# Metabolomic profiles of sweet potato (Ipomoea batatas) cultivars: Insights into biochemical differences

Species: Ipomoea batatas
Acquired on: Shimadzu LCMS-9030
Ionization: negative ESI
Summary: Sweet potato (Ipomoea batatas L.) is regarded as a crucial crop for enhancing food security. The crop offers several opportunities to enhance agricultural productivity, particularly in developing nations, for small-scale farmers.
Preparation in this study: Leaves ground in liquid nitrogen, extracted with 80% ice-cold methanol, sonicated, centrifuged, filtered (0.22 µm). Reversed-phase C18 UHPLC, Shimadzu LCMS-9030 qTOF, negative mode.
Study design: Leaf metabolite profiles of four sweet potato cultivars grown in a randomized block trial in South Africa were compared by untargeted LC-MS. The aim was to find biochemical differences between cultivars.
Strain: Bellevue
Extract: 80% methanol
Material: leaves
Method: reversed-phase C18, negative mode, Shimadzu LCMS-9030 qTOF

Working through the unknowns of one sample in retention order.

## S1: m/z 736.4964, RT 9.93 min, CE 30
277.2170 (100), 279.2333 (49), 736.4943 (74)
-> Ion C41H71NO8P-, likely [M-H]- of C41H72NO8P; structure open.
Peak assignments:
  277.2170 = C18H29O2-
  279.2333 = C18H31O2-
  736.4943 = C41H71NO8P- (precursor)

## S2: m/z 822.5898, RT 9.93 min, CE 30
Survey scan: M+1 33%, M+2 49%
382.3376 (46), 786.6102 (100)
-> Tentatively the lipid HexCer 38:1;O4 (C44H85NO10, [M+Cl]-).
Peak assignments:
  786.6102 = C44H84NO10- (HCl lost)

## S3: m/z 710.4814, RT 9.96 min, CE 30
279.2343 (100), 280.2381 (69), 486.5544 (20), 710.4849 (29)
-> Tentative composition C40H70O8P-. The selected precursor is its M+1 isotope peak.

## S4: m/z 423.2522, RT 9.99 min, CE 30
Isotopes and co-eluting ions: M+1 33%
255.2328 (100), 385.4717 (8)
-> [M-H]- of C20H41O7P; a weak lead is CCCCCCCCCCCCCCCC(=O)OCC(O)COP(=O)(O)OC or something close to it. This scan alone may not settle the call.
Peak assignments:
  255.2328 = C16H31O2-
Candidates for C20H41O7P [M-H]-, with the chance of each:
  CCCCCCCCCCCCCCCC(=O)OCC(O)COP(=O)(O)OC: 0.51
  CCCCCCCCCCCCCCCC(=O)OC(CO)COP(=O)(O)OC (in silico): 0.04
  (2-methoxy-3-phosphonooxypropyl) hexadecanoate, CCCCCCCCCCCCCCCC(=O)OCC(COP(=O)(O)O)OC: 0.04
  something else: 0.41

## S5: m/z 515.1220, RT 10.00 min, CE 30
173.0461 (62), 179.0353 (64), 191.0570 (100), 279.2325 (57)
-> The ion is C25H23O12-. This scan alone may not settle the call.

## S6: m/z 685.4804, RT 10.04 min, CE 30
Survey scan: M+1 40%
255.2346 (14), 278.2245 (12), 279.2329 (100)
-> Tentatively the lipid PA 35:2 (C38H71O8P, [M-H]-).
Peak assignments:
  278.2245 = C18H30O2-•
  279.2329 = C18H31O2-

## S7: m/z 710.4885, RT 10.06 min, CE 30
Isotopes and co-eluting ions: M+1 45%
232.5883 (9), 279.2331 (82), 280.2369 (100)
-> The ion is C40H70O8P-. The selected precursor is its M+1 isotope peak.

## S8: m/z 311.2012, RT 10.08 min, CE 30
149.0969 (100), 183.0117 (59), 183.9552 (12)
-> Tentative composition C21H27O2-.
Peak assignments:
  149.0969 = C10H13O-

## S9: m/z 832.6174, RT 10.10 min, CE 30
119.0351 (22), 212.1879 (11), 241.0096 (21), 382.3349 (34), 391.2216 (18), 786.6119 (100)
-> Tentative composition C45H86NO12-. This scan alone may not settle the call. The spectrum may be mixed.
Peak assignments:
  119.0351 = C4H7O4-
  786.6119 = C44H84NO10- (CH2O2 lost)

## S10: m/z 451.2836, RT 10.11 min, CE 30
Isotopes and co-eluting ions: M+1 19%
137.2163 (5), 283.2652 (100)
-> [M-H]- of C22H45O7P; a weak lead is CCCCCCCCCCCCCCCCCC(=O)OCC(O)COP(=O)(O)OC or something close to it. This scan alone may not settle the call.
Peak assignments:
  283.2652 = C18H35O2-
Candidates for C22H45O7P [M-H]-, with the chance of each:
  CCCCCCCCCCCCCCCCCC(=O)OCC(O)COP(=O)(O)OC: 0.63
  (2-methoxy-3-phosphonooxypropyl) octadecanoate, CCCCCCCCCCCCCCCCCC(=O)OCC(COP(=O)(O)O)OC: 0.03
  something else: 0.34

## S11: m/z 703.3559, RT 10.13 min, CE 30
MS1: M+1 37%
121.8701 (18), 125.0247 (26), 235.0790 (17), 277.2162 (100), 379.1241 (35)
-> Tentative composition C34H55O15-.
Peak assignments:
  125.0247 = C6H5O3-
  277.2162 = C18H29O2-
  379.1241 = C15H23O11-
Candidates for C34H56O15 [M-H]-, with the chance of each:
  CC(=O)OCC1OC(OC2C(OC(C)CCCC=CCC=CCCCCCCCC(=O)O)OC(COC(C)=O)C(O)C2O)C(O)C(O)C1O: 0.12
  something else: 0.88

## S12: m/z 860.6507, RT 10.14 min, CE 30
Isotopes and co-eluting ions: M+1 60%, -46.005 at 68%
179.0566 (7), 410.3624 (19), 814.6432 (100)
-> The ion is C47H90NO12-. Likely class: Sphingolipids.
Peak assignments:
  179.0566 = C6H11O6-
  410.3624 = C25H48NO3-
  814.6432 = C46H88NO10- (CH2O2 lost)

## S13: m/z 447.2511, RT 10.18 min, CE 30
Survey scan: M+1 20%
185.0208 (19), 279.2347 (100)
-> The ion is C22H40O7P-. This scan alone may not settle the call.

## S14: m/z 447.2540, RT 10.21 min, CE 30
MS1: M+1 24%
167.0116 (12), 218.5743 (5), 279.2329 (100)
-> [M-H]- of C22H41O7P; a weak lead is CCCCCC=CCC=CCCCCCCCC(=O)OCC(O)COP(=O)(O)OC or something close to it. Likely class: Glycerophospholipids.
Peak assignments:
  167.0116 = C4H8O5P-
  279.2329 = C18H31O2-
Candidates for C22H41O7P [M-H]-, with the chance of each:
  CCCCCC=CCC=CCCCCCCCC(=O)OCC(O)COP(=O)(O)OC: 0.56
  CCCCCC=CCC=CCCCCCCCC(=O)OC(CO)COP(=O)(O)OC (in silico): 0.06
  something else: 0.38

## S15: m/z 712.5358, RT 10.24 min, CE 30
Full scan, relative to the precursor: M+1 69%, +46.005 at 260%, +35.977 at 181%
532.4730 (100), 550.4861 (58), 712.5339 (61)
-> Ion C40H74NO9-, likely [M-H]- of C40H75NO9; structure open. Likely class: Sphingolipids.
Peak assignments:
  532.4730 = C34H62NO3-
  550.4861 = C34H64NO4-
  712.5339 = C40H74NO9- (precursor)

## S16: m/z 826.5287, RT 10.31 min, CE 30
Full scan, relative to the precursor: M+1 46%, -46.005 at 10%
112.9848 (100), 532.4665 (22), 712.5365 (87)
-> The ion is C42H77NNaO13-. This ion alone may not settle the call.
Peak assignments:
  112.9848 = C2H2NaO4-

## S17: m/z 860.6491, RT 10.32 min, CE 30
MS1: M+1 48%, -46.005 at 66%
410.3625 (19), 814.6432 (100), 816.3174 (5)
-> The ion is C47H90NO12-. Likely class: Sphingolipids.
Peak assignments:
  410.3625 = C25H48NO3-
  814.6432 = C46H88NO10- (CH2O2 lost)

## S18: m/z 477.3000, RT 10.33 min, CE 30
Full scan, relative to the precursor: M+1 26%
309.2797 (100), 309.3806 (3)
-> Tentative composition C29H42NaO4-. This ion alone may not settle the call.
Peak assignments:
  309.2797 = C20H37O2-

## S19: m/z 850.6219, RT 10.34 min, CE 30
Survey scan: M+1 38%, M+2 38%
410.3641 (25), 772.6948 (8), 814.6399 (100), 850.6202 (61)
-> Tentatively the lipid HexCer 40:1;O4 (C46H89NO10, [M+Cl]-). This ion alone may not settle the call.
Peak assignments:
  410.3641 = C25H48NO3-
  814.6399 = C46H88NO10- (HCl lost)
  850.6202 = C46H89ClNO10- (precursor)
